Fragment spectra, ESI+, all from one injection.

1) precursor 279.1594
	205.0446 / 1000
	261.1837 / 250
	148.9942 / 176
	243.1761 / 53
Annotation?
The ion is C16H23O4+. A better scan would help confirm this. Some main peaks are unassigned, so the spectrum may be mixed. tR 5.2 min.

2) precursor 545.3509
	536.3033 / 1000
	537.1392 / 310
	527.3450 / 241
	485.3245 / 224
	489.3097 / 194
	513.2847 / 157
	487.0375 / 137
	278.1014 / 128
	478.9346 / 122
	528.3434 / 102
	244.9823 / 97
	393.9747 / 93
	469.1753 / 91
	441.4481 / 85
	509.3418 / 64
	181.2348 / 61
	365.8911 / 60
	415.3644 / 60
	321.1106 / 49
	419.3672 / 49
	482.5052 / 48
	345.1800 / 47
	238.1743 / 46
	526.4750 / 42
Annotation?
Ion formula probably C31H50N2O4P+. This ion alone may not settle the call. Some main peaks are unassigned, so the spectrum may be mixed. tR 5.3 min.

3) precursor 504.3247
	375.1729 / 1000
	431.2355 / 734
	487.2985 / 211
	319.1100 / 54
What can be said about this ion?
Ion formula probably C29H47NO4P+. Confidence 0.59. tR 5.3 min.
Annotated peaks: 319.1100 C17H20O4P+ (C12H27N lost); 375.1729 C21H28O4P+ (C8H19N lost); 431.2355 C25H36O4P+ (C4H11N lost); 487.2985 C29H44O4P+ (NH3 lost)
Possible structures for C29H43O4P [M+NH4]+ (probability): 0.47 CC(C)(C)c1cc2c(c(C(C)(C)C)c1)OP(=O)(O)Oc1c(cc(C(C)(C)C)cc1C(C)(C)C)C2; 0.53 none of these

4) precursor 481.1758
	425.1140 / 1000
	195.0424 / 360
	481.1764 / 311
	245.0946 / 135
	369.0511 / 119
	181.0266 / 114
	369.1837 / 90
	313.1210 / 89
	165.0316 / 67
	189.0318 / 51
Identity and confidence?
Mass differences fit C4H8 to 425.1140. Ranked ion formulas (unconfirmed): C20H35O9P2+ (score 0.49, explains 100%); C25H31NaO6P+ (score 0.24, explains 100%). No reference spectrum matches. tR 5.3 min.

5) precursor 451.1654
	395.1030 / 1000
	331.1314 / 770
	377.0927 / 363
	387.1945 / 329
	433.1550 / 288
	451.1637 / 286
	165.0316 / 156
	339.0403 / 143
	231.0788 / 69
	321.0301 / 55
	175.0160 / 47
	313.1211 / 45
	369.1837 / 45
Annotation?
Mass differences fit H2O to 433.1550, C4H8 to 395.1030. Ranked ion formulas (unconfirmed): C19H33O8P2+ (score 0.84, explains 98%); C24H29NaO5P+ (score 0.10, explains 100%). The first would be C19H32O8P2 as [M+H]+. Under C19H33O8P2+: main product ions: 433.1550 C19H31O7P2+, 395.1030 C15H25O8P2+, 377.0927 C15H23O7P2+, 369.1837 C19H30O5P+, 339.0403 C11H17O8P2+, 321.0301 C11H15O7P2+, 313.1211 C15H22O5P+, 231.0788 C10H16O4P+, 175.0160 C6H8O4P+, 165.0316 C5H10O4P+. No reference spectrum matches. tR 5.3 min.

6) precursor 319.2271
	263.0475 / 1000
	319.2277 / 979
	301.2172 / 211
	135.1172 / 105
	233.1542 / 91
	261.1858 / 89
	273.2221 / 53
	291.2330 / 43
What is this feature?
The ion is C20H31O3+. tR 5.4 min.

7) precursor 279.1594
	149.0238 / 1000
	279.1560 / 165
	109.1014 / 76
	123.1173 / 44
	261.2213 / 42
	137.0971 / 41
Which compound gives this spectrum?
Likely formula C16H22O4 ([M+H]+, ion C16H23O4+). Confidence 0.96. tR 5.4 min.
Annotated peaks: 109.1014 C8H13+ (C8H10O4 lost); 123.1173 C9H15+ (C7H8O4 lost); 137.0971 C9H13O+ (C7H10O3 lost); 149.0238 C8H5O3+ (C8H18O lost)
Possible structures for C16H22O4 [M+H]+ (probability): 0.30 Dibutyl phthalate, CCCCOC(=O)c1ccccc1C(=O)OCCCC; 0.07 Diisobutyl phthalate, CC(C)COC(=O)c1ccccc1C(=O)OCC(C)C; 0.05 MEHP, CCCCC(CC)COC(=O)c1ccccc1C(=O)O; 0.58 none of these

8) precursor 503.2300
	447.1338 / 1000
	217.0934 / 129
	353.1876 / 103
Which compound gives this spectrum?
Ion formula probably C28H31N4O5+. A better scan would help confirm this. tR 5.4 min.

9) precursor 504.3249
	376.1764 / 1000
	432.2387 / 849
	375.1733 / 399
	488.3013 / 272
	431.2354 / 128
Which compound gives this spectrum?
Ion formula probably C29H47NO4P+. A better scan would help confirm this. tR 5.5 min.

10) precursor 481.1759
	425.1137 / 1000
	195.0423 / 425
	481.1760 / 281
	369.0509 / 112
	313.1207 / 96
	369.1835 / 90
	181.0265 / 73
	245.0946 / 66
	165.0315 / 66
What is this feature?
Mass differences fit C4H8 to 425.1137. Ranked ion formulas (unconfirmed): C20H35O9P2+ (score 0.50, explains 100%); C25H31NaO6P+ (score 0.21, explains 100%). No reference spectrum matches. tR 5.5 min.

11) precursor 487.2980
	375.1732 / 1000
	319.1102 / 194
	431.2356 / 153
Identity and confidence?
[M+H]+ of C29H43O4P; best candidate, uncertain: CC(C)(C)c1cc2c(c(C(C)(C)C)c1)OP(=O)(O)Oc1c(cc(C(C)(C)C)cc1C(C)(C)C)C2. Confidence 0.54. tR 5.5 min.
Annotated peaks: 319.1102 C17H20O4P+ (C12H24 lost); 375.1732 C21H28O4P+ (C8H16 lost); 431.2356 C25H36O4P+ (C4H8 lost)
Possible structures for C29H43O4P [M+H]+ (probability): 0.54 CC(C)(C)c1cc2c(c(C(C)(C)C)c1)OP(=O)(O)Oc1c(cc(C(C)(C)C)cc1C(C)(C)C)C2; 0.04 CC(C)(C)c1ccc2c(C(C)(C)C)c1Cc1c(C(C)(C)C)ccc(c1C(C)(C)C)OP(=O)(O)O2; 0.04 COP1(=O)Oc2c(cc(C(C)(C)C)cc2C(C)(C)C)-c2cc(C(C)(C)C)cc(C(C)(C)C)c2O1; 0.04 CC(C)(C)c1cc2c(c(C(C)(C)C)c1)Cc1c(cc(C(C)(C)C)cc1C(C)(C)C)OP(=O)(O)O2; 0.34 none of these

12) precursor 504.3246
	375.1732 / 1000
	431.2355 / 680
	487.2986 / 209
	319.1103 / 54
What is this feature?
Ion formula probably C29H47NO4P+. Confidence 0.59. tR 5.5 min.
Annotated peaks: 319.1103 C17H20O4P+ (C12H27N lost); 375.1732 C21H28O4P+ (C8H19N lost); 431.2355 C25H36O4P+ (C4H11N lost); 487.2986 C29H44O4P+ (NH3 lost)
Possible structures for C29H43O4P [M+NH4]+ (probability): 0.47 CC(C)(C)c1cc2c(c(C(C)(C)C)c1)OP(=O)(O)Oc1c(cc(C(C)(C)C)cc1C(C)(C)C)C2; 0.53 none of these

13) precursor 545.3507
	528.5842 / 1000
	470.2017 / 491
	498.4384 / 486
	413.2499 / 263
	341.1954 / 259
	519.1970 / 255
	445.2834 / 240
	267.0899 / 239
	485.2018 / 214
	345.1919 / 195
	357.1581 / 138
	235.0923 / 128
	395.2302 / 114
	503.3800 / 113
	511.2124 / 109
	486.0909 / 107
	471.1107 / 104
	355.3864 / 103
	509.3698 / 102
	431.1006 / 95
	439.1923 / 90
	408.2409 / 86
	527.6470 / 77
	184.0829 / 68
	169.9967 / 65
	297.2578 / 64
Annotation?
Ion formula probably C31H50N2O4P+. This ion alone may not settle the call. tR 5.6 min.

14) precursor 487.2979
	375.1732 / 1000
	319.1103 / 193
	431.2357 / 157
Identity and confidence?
[M+H]+ of C29H43O4P; best candidate, uncertain: CC(C)(C)c1cc2c(c(C(C)(C)C)c1)OP(=O)(O)Oc1c(cc(C(C)(C)C)cc1C(C)(C)C)C2. Confidence 0.54. tR 5.6 min.
Annotated peaks: 319.1103 C17H20O4P+ (C12H24 lost); 375.1732 C21H28O4P+ (C8H16 lost); 431.2357 C25H36O4P+ (C4H8 lost)
Possible structures for C29H43O4P [M+H]+ (probability): 0.54 CC(C)(C)c1cc2c(c(C(C)(C)C)c1)OP(=O)(O)Oc1c(cc(C(C)(C)C)cc1C(C)(C)C)C2; 0.04 CC(C)(C)c1ccc2c(C(C)(C)C)c1Cc1c(C(C)(C)C)ccc(c1C(C)(C)C)OP(=O)(O)O2; 0.04 COP1(=O)Oc2c(cc(C(C)(C)C)cc2C(C)(C)C)-c2cc(C(C)(C)C)cc(C(C)(C)C)c2O1; 0.04 CC(C)(C)c1cc2c(c(C(C)(C)C)c1)Cc1c(cc(C(C)(C)C)cc1C(C)(C)C)OP(=O)(O)O2; 0.34 none of these

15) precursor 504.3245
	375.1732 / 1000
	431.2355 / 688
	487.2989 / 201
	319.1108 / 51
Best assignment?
Ion formula probably C29H47NO4P+. Confidence 0.59. tR 5.7 min.
Annotated peaks: 319.1108 C17H20O4P+ (C12H27N lost); 375.1732 C21H28O4P+ (C8H19N lost); 431.2355 C25H36O4P+ (C4H11N lost); 487.2989 C29H44O4P+ (NH3 lost)
Possible structures for C29H43O4P [M+NH4]+ (probability): 0.47 CC(C)(C)c1cc2c(c(C(C)(C)C)c1)OP(=O)(O)Oc1c(cc(C(C)(C)C)cc1C(C)(C)C)C2; 0.53 none of these

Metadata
Instrument: LTQ Velos ETD
Method: LC-MS/MS lipidomics, positive mode
Run type: pooled QC
Dataset: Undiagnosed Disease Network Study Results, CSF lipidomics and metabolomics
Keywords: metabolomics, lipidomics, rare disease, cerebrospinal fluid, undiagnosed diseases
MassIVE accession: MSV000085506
